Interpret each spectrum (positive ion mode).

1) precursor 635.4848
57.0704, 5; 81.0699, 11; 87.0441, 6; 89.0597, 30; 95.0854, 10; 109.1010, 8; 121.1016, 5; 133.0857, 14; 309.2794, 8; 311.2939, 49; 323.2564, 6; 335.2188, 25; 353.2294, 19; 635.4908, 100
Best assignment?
Fragments with one fitting formula: 121.1016 C9H13+, 109.1010 C8H13+, 95.0854 C7H11+, 89.0597 C4H9O2+, 87.0441 C4H7O2+, 81.0699 C6H9+, 57.0704 C4H9+. Formula: undetermined. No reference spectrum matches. tR 8.2 min.

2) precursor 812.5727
69.0702, 8 = C5H9+; 81.0699, 10 = C6H9+; 83.0858, 9 = C6H11+; 87.0441, 7 = C4H7O2+; 89.0598, 35 = C4H9O2+; 95.0854, 10 = C7H11+; 97.1010, 8 = C7H13+; 133.0859, 17 = C6H13O3+; 177.1121, 6 = C8H17O4+; 215.1280, 53 = C11H19O4+; 255.2318, 100 = C16H31O2+; 256.2349, 8; 326.3041, 8 = C20H40NO2+; 552.5353, 39 = C35H70NO3+
Annotation?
Ion formula probably C41H82NO14+. A better scan would help confirm this. tR 7.9 min.

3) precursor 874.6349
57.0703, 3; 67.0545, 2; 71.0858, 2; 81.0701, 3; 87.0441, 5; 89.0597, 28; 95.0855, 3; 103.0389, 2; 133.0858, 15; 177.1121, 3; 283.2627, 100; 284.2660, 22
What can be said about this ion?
Fragments with one fitting formula: 133.0858 C6H13O3+, 89.0597 C4H9O2+, 87.0441 C4H7O2+. Formula: undetermined. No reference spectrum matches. tR 7.8 min.

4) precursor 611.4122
57.0703, 1 = C4H9+; 67.0545, 1 = C5H7+; 71.0857, 1 = C5H11+; 81.0700, 2 = C6H9+; 89.0597, 7; 95.0854, 2 = C7H11+; 109.1011, 1; 133.0859, 3; 269.2471, 26 = C17H33O2+; 283.2625, 10 = C18H35O2+; 284.2657, 2; 311.2937, 2 = C20H39O2+; 331.1728, 3 = C14H28NaO7+; 611.4133, 100 = precursor
What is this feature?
C32H60NaO9+; most likely C32H60O9 as [M+Na]+. No structure assigned. Class: Fatty Acyls. Another ion of the same compound would help confirm this. tR 7.6 min.

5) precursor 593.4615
57.0703, 4; 71.0858, 3; 89.0597, 16; 133.0858, 8; 177.1119, 3; 311.2938, 100 = C20H39O2+; 312.2971, 12
What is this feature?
Tentatively CCCCCCCCCCCCCCCCCC(=O)OCCOCCOCCOCCOCCOCCOCCO or a related isomer (C32H64O9, [M+H]+). tR 8.6 min.
Ranked candidates for C32H64O9 [M+H]+: 0.66 CCCCCCCCCCCCCCCCCC(=O)OCCOCCOCCOCCOCCOCCOCCO; 0.34 something else

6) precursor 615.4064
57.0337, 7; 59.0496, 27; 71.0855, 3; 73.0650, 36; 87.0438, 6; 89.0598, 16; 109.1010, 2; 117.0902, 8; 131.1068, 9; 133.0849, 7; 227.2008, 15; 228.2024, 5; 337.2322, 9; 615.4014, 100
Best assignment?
Fragments with one fitting formula: 131.1068 C7H15O2+, 109.1010 C8H13+, 89.0598 C4H9O2+, 87.0438 C4H7O2+, 73.0650 C4H9O+, 71.0855 C5H11+, 59.0496 C3H7O+, 57.0337 C3H5O+. Formula: undetermined. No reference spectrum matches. tR 8.3 min.

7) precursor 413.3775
121.1011, 2; 149.0961, 100 = C10H13O+; 150.0995, 4; 174.1038, 2; 175.1117, 11 = C12H15O+; 189.1273, 85 = C13H17O+; 190.1305, 5; 203.1429, 7 = C14H19O+; 345.2398, 3; 413.3784, 5 = precursor
Best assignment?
Tentatively alpha-Tocopherol, Cc1c(C)c2c(c(C)c1O)CCC(C)(CCCC(C)CCCC(C)CCCC(C)C)O2 or a related isomer (C29H50O2, [M+H-H2O]+). Class: Prenol lipids. tR 7.6 min.
Ranked candidates: 0.61 alpha-Tocopherol, Cc1c(C)c2c(c(C)c1O)CCC(C)(CCCC(C)CCCC(C)CCCC(C)C)O2 as [M+H-H2O]+; 0.04 2,5,7,8-tetramethyl-2-(4,8,12-trimethyltridecyl)chromene, Cc1cc(C)c2c(c1C)OC(C)(CCCC(C)CCCC(C)CCCC(C)C)C=C2 as [M+H]+ (in silico); 0.03 2-hexadecyl-2,5,7,8-tetramethyl-3,4-dihydrochromen-6-ol, CCCCCCCCCCCCCCCCC1(C)CCc2c(C)c(O)c(C)c(C)c2O1 as [M+H-H2O]+; 0.03 Cc1cc(C)c2c(c1C)OC(C)(CCCC(C)CCCC(C)CCCC(C)C)C(O)C2 as [M+H-H2O]+; 0.03 Cc1c(C)c2c(c(C)c1O)CC(C)(CCCC(C)CCCC(C)CCCC(C)C)OC2 as [M+H-H2O]+; 0.26 something else

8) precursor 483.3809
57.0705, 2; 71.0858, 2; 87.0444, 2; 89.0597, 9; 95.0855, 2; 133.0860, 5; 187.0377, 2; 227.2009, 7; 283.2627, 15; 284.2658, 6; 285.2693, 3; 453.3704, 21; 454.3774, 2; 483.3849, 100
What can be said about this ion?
Neutral losses: CH2O to 453.3704. Fragments with one fitting formula: 133.0860 C6H13O3+, 95.0855 C7H11+, 89.0597 C4H9O2+, 87.0444 C4H7O2+, 71.0858 C5H11+, 57.0705 C4H9+. Formula: undetermined. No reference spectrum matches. tR 7.7 min.

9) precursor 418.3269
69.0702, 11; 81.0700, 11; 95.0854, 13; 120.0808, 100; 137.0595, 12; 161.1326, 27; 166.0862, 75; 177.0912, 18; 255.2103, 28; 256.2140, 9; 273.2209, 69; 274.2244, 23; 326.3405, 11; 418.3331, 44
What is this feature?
Fragments with one fitting formula: 161.1326 C12H17+, 120.0808 C8H10N+, 95.0854 C7H11+, 81.0700 C6H9+, 69.0702 C5H9+. Formula: undetermined. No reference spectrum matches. tR 8.2 min.

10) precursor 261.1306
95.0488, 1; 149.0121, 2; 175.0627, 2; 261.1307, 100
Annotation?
Ion formula C10H22NaO6+; adduct and structure open. Another ion of the same compound would help confirm this. tR 8.2 min.

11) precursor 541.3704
81.0701, 2 = C6H9+; 87.0440, 2 = C4H7O2+; 89.0597, 5; 95.0855, 2 = C7H11+; 102.0913, 2; 103.0389, 4 = C4H7O3+; 123.1168, 2 = C9H15+; 133.0857, 3; 283.2628, 2 = C18H35O2+; 311.2938, 12 = C20H39O2+; 312.2970, 3; 340.3211, 4; 341.3250, 1; 541.3705, 100 = precursor
Best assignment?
Ion formula probably C28H54NaO8+. tR 8.2 min.

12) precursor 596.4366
57.0703, 3; 143.1066, 16 = C8H15O2+; 171.1379, 100 = C10H19O2+; 172.1412, 5; 199.1691, 16 = C12H23O2+
What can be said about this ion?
[M+NH4]+ of C30H58O10; best candidate, uncertain: CCCCCCCC(=O)OCCOCCOCCOCCOCCOCCOCCOC(=O)CCCCCCC. tR 7.5 min.
Ranked candidates for C30H58O10 [M+NH4]+: 0.53 CCCCCCCC(=O)OCCOCCOCCOCCOCCOCCOCCOC(=O)CCCCCCC; 0.22 CCCCCCCCCC(=O)OCCOCCOCCOCCOCCOCCOCCOC(=O)CCCCC; 0.04 CCCCCCCC(=O)OCCOCCOCCOCCOCCOCCOCCOC(=O)C(CC)CCCC; 0.21 something else

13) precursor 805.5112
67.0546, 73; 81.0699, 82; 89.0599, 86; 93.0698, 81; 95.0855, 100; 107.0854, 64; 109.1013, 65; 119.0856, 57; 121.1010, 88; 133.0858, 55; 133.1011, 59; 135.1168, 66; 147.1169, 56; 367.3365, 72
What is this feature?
Fragments with one fitting formula: 147.1169 C11H15+, 135.1168 C10H15+, 133.1011 C10H13+, 121.1010 C9H13+, 119.0856 C9H11+, 109.1013 C8H13+, 107.0854 C8H11+, 95.0855 C7H11+, 93.0698 C7H9+, 89.0599 C4H9O2+, 81.0699 C6H9+, 67.0546 C5H7+. Formula: undetermined. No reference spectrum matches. tR 8.0 min.

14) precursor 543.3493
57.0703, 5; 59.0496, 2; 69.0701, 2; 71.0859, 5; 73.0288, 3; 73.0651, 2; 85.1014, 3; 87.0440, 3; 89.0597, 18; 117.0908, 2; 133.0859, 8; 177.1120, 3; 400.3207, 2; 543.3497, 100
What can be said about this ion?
Fragments with one fitting formula: 133.0859 C6H13O3+, 89.0597 C4H9O2+, 87.0440 C4H7O2+, 85.1014 C6H13+, 73.0651 C4H9O+, 73.0288 C3H5O2+, 71.0859 C5H11+, 69.0701 C5H9+, 59.0496 C3H7O+, 57.0703 C4H9+. Formula: undetermined. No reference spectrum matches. tR 7.7 min.

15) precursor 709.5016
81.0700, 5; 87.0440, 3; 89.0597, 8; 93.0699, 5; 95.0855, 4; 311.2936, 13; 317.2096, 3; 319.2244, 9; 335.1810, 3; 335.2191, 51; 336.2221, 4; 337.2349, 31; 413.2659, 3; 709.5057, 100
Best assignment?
Fragments with one fitting formula: 95.0855 C7H11+, 93.0699 C7H9+, 89.0597 C4H9O2+, 87.0440 C4H7O2+, 81.0700 C6H9+. Ranked ion formulas (unconfirmed): C42H70NaO7+ (87% of fragment height). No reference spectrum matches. tR 8.1 min.

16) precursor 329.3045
57.0704, 42 = C4H9+; 60.0448, 100; 69.0702, 62 = C5H9+; 81.0701, 55 = C6H9+; 83.0857, 47 = C6H11+; 95.0855, 60 = C7H11+; 97.1011, 42 = C7H13+; 109.1012, 33 = C8H13+; 121.1010, 35 = C9H13+; 135.1168, 41 = C10H15+; 149.1326, 31 = C11H17+; 247.2420, 63 = C18H31+ (loss of C2H10O3); 265.2525, 35 = C18H33O+ (loss of C2H8O2); 312.3257, 99
What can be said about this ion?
C20H41O3+; most likely C20H40O3 as [M+H]+. No structure assigned. Class: Fatty Acyls. tR 8.1 min.
Ranked candidates for C20H40O3 [M+H]+: 0.07 ethyl 10-hydroxyoctadecanoate, CCCCCCCCC(O)CCCCCCCCC(=O)OCC; 0.04 ethyl 9-hydroxyoctadecanoate, CCCCCCCCCC(O)CCCCCCCC(=O)OCC; 0.04 ethyl 12-hydroxyoctadecanoate, CCCCCCC(O)CCCCCCCCCCC(=O)OCC; 0.04 ethyl 11-hydroxyoctadecanoate, CCCCCCCC(O)CCCCCCCCCC(=O)OCC; 0.81 something else

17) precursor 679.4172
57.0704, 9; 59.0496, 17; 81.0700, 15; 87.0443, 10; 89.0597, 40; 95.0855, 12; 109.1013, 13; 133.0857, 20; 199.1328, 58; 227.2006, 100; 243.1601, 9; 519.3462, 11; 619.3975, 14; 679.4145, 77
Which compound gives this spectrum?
Neutral losses: C2H4O2 to 619.3975. Fragments with one fitting formula: 109.1013 C8H13+, 95.0855 C7H11+, 89.0597 C4H9O2+, 87.0443 C4H7O2+, 81.0700 C6H9+, 59.0496 C3H7O+, 57.0704 C4H9+. Formula: undetermined. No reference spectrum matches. tR 7.8 min.

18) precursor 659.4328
59.0496, 5 = C3H7O+; 67.0545, 6 = C5H7+; 81.0700, 15 = C6H9+; 89.0598, 9 = C4H9O2+; 93.0698, 4 = C7H9+; 95.0854, 11 = C7H11+; 109.1012, 8 = C8H13+; 121.1008, 6 = C9H13+; 123.1168, 4 = C9H15+; 133.0858, 6 = C6H13O3+; 135.1167, 6 = C10H15+; 227.2008, 7 = C14H27O2+; 343.3373, 8 = C25H43+; 659.4332, 100 = precursor
Which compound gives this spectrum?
C33H64NaO11+; most likely C33H64O11 as [M+Na]+. No structure assigned. Another ion of the same compound would help confirm this. tR 8.3 min.

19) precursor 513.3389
59.0495, 1 = C3H7O+; 81.0700, 1 = C6H9+; 89.0596, 1; 142.0264, 23 = C6H6O4+•; 143.0299, 1; 171.1376, 1; 231.0840, 19 = C8H16NaO6+; 275.1100, 4 = C10H20NaO7+; 309.2779, 1; 469.3128, 4 = C24H46NaO7+ (loss of C2H4O); 513.3397, 100 = precursor
What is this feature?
Ion formula probably C26H50NaO8+. tR 7.9 min.

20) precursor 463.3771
57.0704, 5 = C4H9+; 69.0702, 19 = C5H9+; 81.0700, 6 = C6H9+; 83.0856, 11 = C6H11+; 95.0855, 5 = C7H11+; 97.1012, 8 = C7H13+; 149.0962, 7 = C10H13O+; 163.1118, 7 = C11H15O+; 165.0911, 100 = C10H13O2+; 177.0909, 6 = C11H13O2+; 191.1067, 7 = C12H15O2+; 203.1067, 6 = C13H15O2+; 205.1224, 14 = C13H17O2+; 427.3571, 19 = C29H47O2+ (loss of 2 H2O)
What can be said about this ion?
Tentatively Cc1c(C)c2c(c(C)c1O)CCC(C)(CCCC(C)CCCC(C)(O)CCCC(C)(C)O)O2 or a related isomer (C29H50O4, [M+H]+). Class: Prenol lipids. tR 7.9 min.
Ranked candidates for C29H50O4 [M+H]+: 0.15 Cc1c(C)c2c(c(C)c1O)CCC(C)(CCCC(C)CCCC(C)(O)CCCC(C)(C)O)O2; 0.05 Cc1c(C)c2c(c(C)c1O)CCC(C)(CCCC(C)CC(O)CC(C)CCCC(C)(C)O)O2; 0.80 something else

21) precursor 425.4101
57.0704, 4; 69.0702, 6 = C5H9+; 81.0699, 4; 86.0965, 100 = C5H12N+; 95.0854, 5 = C7H11+; 103.1229, 7 = C5H15N2+; 109.1011, 7 = C8H13+; 170.1539, 40 = C10H20NO+; 187.1804, 86 = C10H23N2O+; 188.1842, 4; 324.3256, 21 = C21H42NO+; 341.3527, 45 = C21H45N2O+ (loss of C5H8O); 342.3557, 5; 425.4108, 39 = precursor
Which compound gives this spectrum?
C26H53N2O2+; most likely C26H52N2O2 as [M+H]+. No structure assigned. Class: Fatty Acyls. tR 8.0 min.

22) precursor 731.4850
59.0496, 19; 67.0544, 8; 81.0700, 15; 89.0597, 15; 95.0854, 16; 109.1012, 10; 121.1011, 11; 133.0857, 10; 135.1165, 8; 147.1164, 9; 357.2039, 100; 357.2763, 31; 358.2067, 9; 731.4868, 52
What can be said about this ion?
Fragments with one fitting formula: 147.1164 C11H15+, 135.1165 C10H15+, 121.1011 C9H13+, 109.1012 C8H13+, 95.0854 C7H11+, 89.0597 C4H9O2+, 81.0700 C6H9+, 67.0544 C5H7+, 59.0496 C3H7O+. Formula: undetermined. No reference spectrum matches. tR 8.2 min.

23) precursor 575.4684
67.0545, 60 = C5H7+; 81.0700, 100 = C6H9+; 83.0856, 37 = C6H11+; 93.0699, 41 = C7H9+; 95.0855, 94 = C7H11+; 97.1011, 39 = C7H13+; 107.0854, 35 = C8H11+; 109.1013, 43 = C8H13+; 121.1011, 29 = C9H13+; 123.1168, 31 = C9H15+; 135.1166, 32 = C10H15+; 149.1325, 33 = C11H17+; 277.2157, 76 = C18H29O2+; 295.2260, 35 = C18H31O3+
Annotation?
Ion formula probably C36H63O5+. tR 8.5 min.

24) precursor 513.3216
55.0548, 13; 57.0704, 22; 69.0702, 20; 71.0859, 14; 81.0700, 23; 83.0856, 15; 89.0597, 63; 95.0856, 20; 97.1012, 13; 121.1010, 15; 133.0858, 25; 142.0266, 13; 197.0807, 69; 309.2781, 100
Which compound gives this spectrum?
Fragments with one fitting formula: 133.0858 C6H13O3+, 121.1010 C9H13+, 97.1012 C7H13+, 95.0856 C7H11+, 89.0597 C4H9O2+, 83.0856 C6H11+, 81.0700 C6H9+, 71.0859 C5H11+, 69.0702 C5H9+, 57.0704 C4H9+, 55.0548 C4H7+. Formula: undetermined. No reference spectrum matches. tR 7.8 min.

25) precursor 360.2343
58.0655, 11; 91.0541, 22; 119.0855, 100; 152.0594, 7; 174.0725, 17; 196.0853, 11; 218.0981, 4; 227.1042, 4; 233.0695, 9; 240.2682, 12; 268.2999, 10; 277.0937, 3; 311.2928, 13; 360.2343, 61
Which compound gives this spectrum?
Fragments with one fitting formula: 119.0855 C9H11+, 91.0541 C7H7+, 58.0655 C3H8N+. Ranked ion formulas (unconfirmed): C22H34NOS+ (42% of fragment height). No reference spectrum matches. tR 8.5 min.

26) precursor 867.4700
67.0545, 73 = C5H7+; 79.0544, 59 = C6H7+; 81.0700, 84 = C6H9+; 89.0597, 58 = C4H9O2+; 91.0542, 72 = C7H7+; 93.0698, 79 = C7H9+; 95.0855, 100 = C7H11+; 105.0700, 59 = C8H9+; 107.0854, 65 = C8H11+; 119.0855, 51 = C9H11+; 121.1012, 56 = C9H13+; 131.0856, 54 = C10H11+; 133.1011, 49 = C10H13+; 145.1012, 48 = C11H13+
What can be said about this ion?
C43H72NaO16+; most likely C43H72O16 as [M+Na]+. No structure assigned. Another ion of the same compound would help confirm this. tR 7.5 min.

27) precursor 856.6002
69.0702, 6 = C5H9+; 73.0288, 5 = C3H5O2+; 81.0700, 7 = C6H9+; 87.0442, 13 = C4H7O2+; 89.0597, 33 = C4H9O2+; 95.0857, 6 = C7H11+; 97.1010, 6 = C7H13+; 133.0861, 16 = C6H13O3+; 177.1120, 3; 215.1279, 45 = C11H19O4+; 227.1998, 6 = C14H27O2+; 255.2318, 100 = C16H31O2+; 256.2349, 8; 286.9909, 5
Which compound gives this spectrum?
C43H86NO15+; most likely C43H82O15 as [M+NH4]+. No structure assigned. tR 7.8 min.
Ranked candidates for C43H82O15 [M+NH4]+: 0.13 CCCCCCCCCCCCCC(=O)OCCOCCOCCOCCOCCOCCOCCOCCOCCOCCOC(=O)CCCCCCCC(=O)O (in silico); 0.87 something else

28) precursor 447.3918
57.0704, 5 = C4H9+; 69.0702, 11 = C5H9+; 81.0700, 6 = C6H9+; 83.0857, 8 = C6H11+; 95.0857, 6 = C7H11+; 97.1012, 5 = C7H13+; 151.0756, 8 = C9H11O2+; 165.0910, 51 = C10H13O2+; 166.0944, 30; 167.0704, 7; 191.1067, 6; 205.1222, 5; 283.2627, 13 = C18H35O2+; 447.3929, 100 = precursor
What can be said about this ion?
C26H52N2NaO2+; most likely C26H52N2O2 as [M+Na]+. No structure assigned. Class: Fatty Acyls. Another ion of the same compound would help confirm this. tR 8.0 min.

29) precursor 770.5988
57.0703, 2; 87.0441, 2; 89.0597, 19 = C4H9O2+; 133.0859, 12 = C6H13O3+; 171.1379, 7 = C10H19O2+; 177.1120, 3; 227.2010, 6 = C14H27O2+; 311.2937, 100 = C20H39O2+; 312.2971, 24; 313.3001, 2; 703.5001, 2
Identity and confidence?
Tentatively CCCCCCCCCCCCCCCCCC(=O)OCCOCCOCCOCCOCCOCCOCCOCCOCCOCCOCC or a related isomer (C40H80O12, [M+NH4]+). tR 8.5 min.
Ranked candidates for C40H80O12 [M+NH4]+: 0.61 CCCCCCCCCCCCCCCCCC(=O)OCCOCCOCCOCCOCCOCCOCCOCCOCCOCCOCC; 0.39 something else

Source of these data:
Source: Homo sapiens
MS platform: Q Exactive
Study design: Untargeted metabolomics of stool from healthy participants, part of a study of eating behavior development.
Run details: extract: ethanol-water (9:1); method: C18 RP-UHPLC, Q Exactive, positive mode; clinical group: healthy; material: stool
Study: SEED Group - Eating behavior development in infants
Tags: Metabolomics
